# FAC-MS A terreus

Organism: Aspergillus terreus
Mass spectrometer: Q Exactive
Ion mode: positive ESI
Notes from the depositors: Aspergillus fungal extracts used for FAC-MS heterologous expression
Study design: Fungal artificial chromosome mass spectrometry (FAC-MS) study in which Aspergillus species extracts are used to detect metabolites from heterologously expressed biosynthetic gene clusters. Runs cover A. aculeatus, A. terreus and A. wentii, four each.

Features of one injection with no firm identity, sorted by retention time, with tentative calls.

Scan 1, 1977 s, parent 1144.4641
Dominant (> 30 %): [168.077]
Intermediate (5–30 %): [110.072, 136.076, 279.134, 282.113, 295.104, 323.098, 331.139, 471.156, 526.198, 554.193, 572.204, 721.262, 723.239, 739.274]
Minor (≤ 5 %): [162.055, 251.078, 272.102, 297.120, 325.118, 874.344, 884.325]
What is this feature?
By mass alone: 168.077 C7H10N3O2+, 136.076 C8H10NO+, 110.072 C5H8N3+.

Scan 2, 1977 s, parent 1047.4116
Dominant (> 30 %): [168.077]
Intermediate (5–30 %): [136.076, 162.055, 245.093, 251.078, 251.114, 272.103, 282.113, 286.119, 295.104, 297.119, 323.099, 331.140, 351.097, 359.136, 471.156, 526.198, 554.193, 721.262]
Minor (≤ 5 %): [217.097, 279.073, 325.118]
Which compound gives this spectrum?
By mass alone: 168.077 C7H10N3O2+, 136.076 C8H10NO+.

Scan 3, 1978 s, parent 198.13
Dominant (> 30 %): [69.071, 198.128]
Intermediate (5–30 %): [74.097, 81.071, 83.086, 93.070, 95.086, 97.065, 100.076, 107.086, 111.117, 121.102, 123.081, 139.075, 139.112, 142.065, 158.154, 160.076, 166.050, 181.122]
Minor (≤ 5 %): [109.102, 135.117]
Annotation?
By mass alone: 135.117 C10H15+, 121.102 C9H13+, 111.117 C8H15+, 109.102 C8H13+, 107.086 C8H11+, 95.086 C7H11+, 93.070 C7H9+.

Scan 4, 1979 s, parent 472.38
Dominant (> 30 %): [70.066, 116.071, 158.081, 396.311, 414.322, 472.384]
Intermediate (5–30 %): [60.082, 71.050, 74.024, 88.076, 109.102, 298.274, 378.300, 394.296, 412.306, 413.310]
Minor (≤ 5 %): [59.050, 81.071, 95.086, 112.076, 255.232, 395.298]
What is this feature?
By mass alone: 158.081 C7H12NO3+, 116.071 C5H10NO2+, 109.102 C8H13+, 88.076 C4H10NO+.

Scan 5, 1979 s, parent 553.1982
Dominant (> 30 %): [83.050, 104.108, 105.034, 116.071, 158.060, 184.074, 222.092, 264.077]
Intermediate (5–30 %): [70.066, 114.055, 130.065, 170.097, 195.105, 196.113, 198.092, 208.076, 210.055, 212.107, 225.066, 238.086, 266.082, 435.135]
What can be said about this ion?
By mass alone: 170.097 C12H12N+, 130.065 C9H8N+, 116.071 C5H10NO2+, 114.055 C5H8NO2+, 104.108 C5H14NO+, 83.050 C5H7O+.

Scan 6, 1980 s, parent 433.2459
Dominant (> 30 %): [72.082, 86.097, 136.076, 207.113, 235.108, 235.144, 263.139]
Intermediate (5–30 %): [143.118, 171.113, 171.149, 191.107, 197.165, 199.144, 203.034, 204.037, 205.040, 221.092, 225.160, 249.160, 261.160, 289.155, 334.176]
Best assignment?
By mass alone: 171.149 C9H19N2O+, 171.113 C8H15N2O2+, 143.118 C7H15N2O+, 136.076 C8H10NO+, 86.097 C5H12N+.

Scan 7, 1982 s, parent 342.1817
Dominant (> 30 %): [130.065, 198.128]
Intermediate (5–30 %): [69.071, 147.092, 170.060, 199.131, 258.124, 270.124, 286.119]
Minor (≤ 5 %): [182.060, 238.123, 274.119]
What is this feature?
By mass alone: 147.092 C9H11N2+, 130.065 C9H8N+.

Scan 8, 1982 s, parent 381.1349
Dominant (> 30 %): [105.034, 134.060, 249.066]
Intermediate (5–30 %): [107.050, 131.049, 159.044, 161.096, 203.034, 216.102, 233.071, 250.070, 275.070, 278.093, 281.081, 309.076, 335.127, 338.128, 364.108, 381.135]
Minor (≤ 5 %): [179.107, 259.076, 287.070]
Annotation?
By mass alone: 107.050 C7H7O+.

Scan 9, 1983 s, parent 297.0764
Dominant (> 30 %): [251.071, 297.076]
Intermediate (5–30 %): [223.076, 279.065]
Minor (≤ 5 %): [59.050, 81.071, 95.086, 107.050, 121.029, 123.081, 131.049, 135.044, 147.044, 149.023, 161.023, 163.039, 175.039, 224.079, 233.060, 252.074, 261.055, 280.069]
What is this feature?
By mass alone: 149.023 C8H5O3+, 107.050 C7H7O+, 81.071 C6H9+.

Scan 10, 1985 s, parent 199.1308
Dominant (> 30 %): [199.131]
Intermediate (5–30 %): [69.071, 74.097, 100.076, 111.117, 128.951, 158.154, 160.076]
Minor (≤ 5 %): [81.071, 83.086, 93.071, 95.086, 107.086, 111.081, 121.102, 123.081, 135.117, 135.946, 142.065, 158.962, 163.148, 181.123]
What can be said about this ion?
By mass alone: 123.081 C8H11O+.

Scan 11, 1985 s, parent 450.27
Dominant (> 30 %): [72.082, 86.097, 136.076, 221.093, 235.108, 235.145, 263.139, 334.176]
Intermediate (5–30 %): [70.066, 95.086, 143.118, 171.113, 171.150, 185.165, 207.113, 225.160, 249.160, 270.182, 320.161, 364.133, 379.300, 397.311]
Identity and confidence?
By mass alone: 171.150 C9H19N2O+, 171.113 C8H15N2O2+, 143.118 C7H15N2O+, 136.076 C8H10NO+, 95.086 C7H11+.

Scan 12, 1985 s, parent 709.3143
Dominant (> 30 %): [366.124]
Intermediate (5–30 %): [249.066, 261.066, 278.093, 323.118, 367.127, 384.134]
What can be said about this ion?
Not annotated.

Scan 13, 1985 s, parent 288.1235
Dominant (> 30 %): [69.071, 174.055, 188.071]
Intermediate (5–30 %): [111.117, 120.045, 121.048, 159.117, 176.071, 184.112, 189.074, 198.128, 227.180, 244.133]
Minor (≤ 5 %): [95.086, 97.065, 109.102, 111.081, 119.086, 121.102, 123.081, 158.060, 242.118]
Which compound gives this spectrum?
By mass alone: 159.117 C12H15+.

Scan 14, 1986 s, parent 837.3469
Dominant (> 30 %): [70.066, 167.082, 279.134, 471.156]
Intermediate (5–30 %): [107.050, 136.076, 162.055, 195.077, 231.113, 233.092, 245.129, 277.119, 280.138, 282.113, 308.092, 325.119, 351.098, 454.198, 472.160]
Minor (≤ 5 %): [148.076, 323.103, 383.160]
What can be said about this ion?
By mass alone: 167.082 C8H11N2O2+, 136.076 C8H10NO+, 107.050 C7H7O+.

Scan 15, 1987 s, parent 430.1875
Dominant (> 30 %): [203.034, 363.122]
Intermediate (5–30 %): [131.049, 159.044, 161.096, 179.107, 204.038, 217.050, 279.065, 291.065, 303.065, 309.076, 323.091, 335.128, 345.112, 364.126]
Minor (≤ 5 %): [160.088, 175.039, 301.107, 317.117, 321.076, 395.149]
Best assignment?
Likely metal adduct ion. Estimated probability 0.54.

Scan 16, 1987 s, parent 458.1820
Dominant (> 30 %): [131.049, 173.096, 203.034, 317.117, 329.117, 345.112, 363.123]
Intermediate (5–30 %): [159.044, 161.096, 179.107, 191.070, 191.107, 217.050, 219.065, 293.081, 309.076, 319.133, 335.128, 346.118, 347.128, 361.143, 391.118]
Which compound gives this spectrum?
Reads as calcium adduct ion (CaC16H33N3O8Na+). Estimated probability 0.52.

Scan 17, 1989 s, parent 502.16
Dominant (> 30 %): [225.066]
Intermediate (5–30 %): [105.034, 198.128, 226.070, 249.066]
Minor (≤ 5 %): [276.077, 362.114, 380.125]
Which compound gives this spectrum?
Not annotated.

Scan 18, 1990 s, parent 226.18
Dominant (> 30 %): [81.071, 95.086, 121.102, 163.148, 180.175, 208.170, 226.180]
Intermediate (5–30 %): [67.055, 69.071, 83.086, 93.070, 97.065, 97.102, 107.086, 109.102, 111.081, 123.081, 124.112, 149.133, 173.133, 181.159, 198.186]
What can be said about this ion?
By mass alone: 163.148 C12H19+, 149.133 C11H17+, 124.112 C8H14N+, 123.081 C8H11O+, 121.102 C9H13+, 111.081 C7H11O+, 109.102 C8H13+, 107.086 C8H11+, 97.102 C7H13+, 97.065 C6H9O+, 95.086 C7H11+, 93.070 C7H9+.

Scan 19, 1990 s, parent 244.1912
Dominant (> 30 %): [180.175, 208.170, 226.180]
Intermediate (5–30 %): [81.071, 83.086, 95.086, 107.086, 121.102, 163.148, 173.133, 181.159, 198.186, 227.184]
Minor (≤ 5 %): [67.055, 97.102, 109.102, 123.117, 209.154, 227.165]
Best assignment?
By mass alone: 95.086 C7H11+.

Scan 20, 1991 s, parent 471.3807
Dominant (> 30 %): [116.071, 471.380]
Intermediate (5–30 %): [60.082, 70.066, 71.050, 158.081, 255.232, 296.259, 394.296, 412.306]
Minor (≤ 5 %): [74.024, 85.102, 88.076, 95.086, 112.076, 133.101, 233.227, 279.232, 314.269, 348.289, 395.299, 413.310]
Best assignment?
By mass alone: 158.081 C7H12NO3+, 116.071 C5H10NO2+, 88.076 C4H10NO+.

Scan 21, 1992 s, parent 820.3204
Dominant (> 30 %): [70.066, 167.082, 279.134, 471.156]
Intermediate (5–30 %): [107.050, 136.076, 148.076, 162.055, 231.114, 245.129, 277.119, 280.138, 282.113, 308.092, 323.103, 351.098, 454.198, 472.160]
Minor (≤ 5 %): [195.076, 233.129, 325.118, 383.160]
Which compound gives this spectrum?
By mass alone: 167.082 C8H11N2O2+, 136.076 C8H10NO+, 107.050 C7H7O+.

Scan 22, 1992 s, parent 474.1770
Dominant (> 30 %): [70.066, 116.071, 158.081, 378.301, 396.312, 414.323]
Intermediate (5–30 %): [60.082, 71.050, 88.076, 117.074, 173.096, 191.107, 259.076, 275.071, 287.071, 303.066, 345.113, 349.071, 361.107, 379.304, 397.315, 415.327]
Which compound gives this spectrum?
By mass alone: 158.081 C7H12NO3+, 116.071 C5H10NO2+.
